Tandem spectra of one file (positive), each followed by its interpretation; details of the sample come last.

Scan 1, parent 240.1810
117.091 (100, C6H13O2+), 89.060 (85, C4H9O2+), 223.154 (83, C10H23O5+), 133.086 (46), 177.112 (8, C8H17O4+), 161.117 (8, C8H17O3+), 179.128 (6, C8H19O4+), 222.113 (4), 135.102 (4), 222.077 (3), 194.116 (3)
Assignment: Tentatively 3,6,9,12-Tetraoxatetradecan-1-ol, CCOCCOCCOCCOCCO (C10H22O5, [M+NH4]+). Observed at 3.6 min.
Structure candidates for C10H22O5 [M+NH4]+, most likely first: 3,6,9,12-Tetraoxatetradecan-1-ol, CCOCCOCCOCCOCCO 0.69 | not listed 0.31

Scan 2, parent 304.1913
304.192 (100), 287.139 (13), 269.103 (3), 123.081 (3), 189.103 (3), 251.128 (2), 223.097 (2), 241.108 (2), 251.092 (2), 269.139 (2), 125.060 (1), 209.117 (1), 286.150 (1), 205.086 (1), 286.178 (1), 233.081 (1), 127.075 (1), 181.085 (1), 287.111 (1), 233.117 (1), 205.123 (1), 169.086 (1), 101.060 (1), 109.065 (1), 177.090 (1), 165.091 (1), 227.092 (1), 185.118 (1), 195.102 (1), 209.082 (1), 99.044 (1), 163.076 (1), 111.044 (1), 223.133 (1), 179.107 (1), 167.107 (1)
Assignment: Tentative composition C18H26NO3+. Observed at 3.6 min.

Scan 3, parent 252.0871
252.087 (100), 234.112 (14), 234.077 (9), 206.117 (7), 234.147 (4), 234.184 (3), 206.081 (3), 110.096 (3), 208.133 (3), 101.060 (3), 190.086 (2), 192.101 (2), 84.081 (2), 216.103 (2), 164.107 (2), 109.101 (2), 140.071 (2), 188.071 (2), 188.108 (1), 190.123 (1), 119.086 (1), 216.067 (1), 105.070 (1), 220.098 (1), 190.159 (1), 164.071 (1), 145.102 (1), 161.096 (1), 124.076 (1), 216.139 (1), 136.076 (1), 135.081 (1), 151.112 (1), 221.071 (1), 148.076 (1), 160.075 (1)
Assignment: Tentative composition C12H14NO5+. The call may need more than this one scan. Observed at 3.6 min.

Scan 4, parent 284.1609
284.161 (100, precursor), 89.060 (98, C4H9O2+), 133.086 (69, C6H13O3+), 267.180 (43), 103.075 (24, C5H11O2+), 266.151 (23, C13H20N3O3+), 209.138 (19), 147.102 (14, C7H15O3+), 151.097 (12, C6H15O4+), 191.128 (11, C9H19O4+), 170.093 (10, C7H12N3O2+), 115.039 (7, C5H7O3+), 248.141 (6), 87.044 (6, C4H7O2+), 107.070 (5, C4H11O3+), 165.112 (3), 156.077 (3), 117.091 (3), 222.161 (3), 224.103 (3), 266.103 (3), 240.171 (3), 110.071 (2), 240.135 (2), 220.096 (2), 249.170 (2)
Assignment: Tentative composition C13H22N3O4+. Observed at 3.6 min.

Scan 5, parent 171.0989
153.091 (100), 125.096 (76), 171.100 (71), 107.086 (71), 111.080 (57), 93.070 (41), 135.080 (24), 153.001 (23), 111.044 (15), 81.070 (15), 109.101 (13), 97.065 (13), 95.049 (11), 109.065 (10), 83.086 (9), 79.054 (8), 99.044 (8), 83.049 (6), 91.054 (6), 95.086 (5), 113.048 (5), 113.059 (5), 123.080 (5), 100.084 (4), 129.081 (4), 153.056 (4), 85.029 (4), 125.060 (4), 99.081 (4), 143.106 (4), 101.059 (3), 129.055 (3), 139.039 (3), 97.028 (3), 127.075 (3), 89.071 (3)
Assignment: Tentative composition C5H11N6O+. The call may need more than this one scan. Observed at 3.6 min.

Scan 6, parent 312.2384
89.060 (100, C4H9O2+), 267.180 (79, C12H27O6+), 133.086 (39, C6H13O3+), 103.075 (31, C5H11O2+), 147.102 (29, C7H15O3+), 149.117 (13, C7H17O3+), 191.128 (12), 294.098 (11), 117.091 (11, C6H13O2+), 294.134 (9), 87.044 (7, C4H7O2+), 209.138 (6, C9H21O5+), 161.117 (6, C8H17O3+), 276.087 (6), 295.120 (5), 248.092 (5), 107.070 (5, C4H11O3+), 165.112 (5, C7H17O4+), 276.124 (4), 266.137 (4), 75.044 (4), 266.103 (4), 101.060 (4), 248.127 (4), 231.102 (4), 277.103 (3), 151.096 (3), 175.133 (3), 155.070 (3), 249.110 (3), 85.028 (3), 230.081 (3), 131.107 (3), 204.101 (2), 294.171 (2), 220.096 (2)
Assignment: Ion C14H34NO6+, likely [M+NH4]+ of C14H30O6; structure open. Observed at 3.7 min.

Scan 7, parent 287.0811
177.068 (100, C7H14O3P+), 287.081 (29, precursor), 177.091 (18), 223.095 (16), 251.091 (14), 269.096 (14), 81.070 (14, C6H9+), 205.086 (14), 99.081 (12, C6H11O+), 163.075 (12), 181.086 (11), 97.005 (11, CH6O3P+), 97.065 (11, C6H9O+), 109.065 (11, C7H9O+), 195.102 (11), 141.054 (11, C7H9O3+), 133.101 (10), 123.081 (10, C8H11O+), 135.081 (10, C9H11O+), 209.082 (10), 95.049 (9, C6H7O+), 107.086 (9, C8H11+), 83.049 (8, C5H7O+), 161.096 (8), 105.070 (8, C8H9+), 167.070 (8, C9H11O3+), 233.081 (8), 111.044 (7, C6H7O2+), 251.127 (7), 121.065 (7, C8H9O+), 149.096 (7), 252.091 (7), 191.070 (7), 91.054 (7, C7H7+), 137.096 (7, C9H13O+), 119.085 (7, C9H11+)
Assignment: Tentative composition C9H21O6P2+. Observed at 3.7 min.
Structure candidates for C9H20O6P2 [M+H]+, most likely first: CCC1(COP(C)(=O)OC)COP(C)(=O)OC1 0.44 | not listed 0.56

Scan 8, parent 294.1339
294.134 (100, precursor), 276.123 (67, C15H18NO4+), 250.144 (19, C14H20NO3+), 276.087 (18), 165.115 (14, C10H15NO+•), 230.118 (9, C14H16NO2+), 248.128 (7, C14H18NO3+), 124.076 (7, C7H10NO+), 208.097 (6, C11H14NO3+), 232.133 (5, C14H18NO2+), 258.112 (5, C15H16NO3+), 248.092 (5, C13H14NO4+), 91.054 (4, C7H7+), 276.157 (4), 247.084 (3), 216.102 (3, C13H14NO2+), 249.132 (3), 276.196 (3), 164.107 (3), 230.082 (3), 234.112 (2), 262.105 (2), 234.149 (2), 202.086 (2), 188.106 (2), 204.138 (2), 202.123 (2), 166.087 (2), 258.077 (2), 204.102 (2), 234.185 (2), 232.098 (2), 190.086 (2), 248.166 (2), 190.123 (2), 107.086 (1)
Assignment: The ion is C15H20NO5+. A better scan would help confirm this. Observed at 3.7 min.

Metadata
Source given for the study: environmental samples
Acquired on: Q Exactive
Preparation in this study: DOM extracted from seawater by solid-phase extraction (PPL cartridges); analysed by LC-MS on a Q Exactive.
Method: Q Exactive LC-MS
Extract: solid-phase extraction (PPL)
Setting: coral reef
Material: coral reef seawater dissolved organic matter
Project: DOM - Curacao Coral Reef
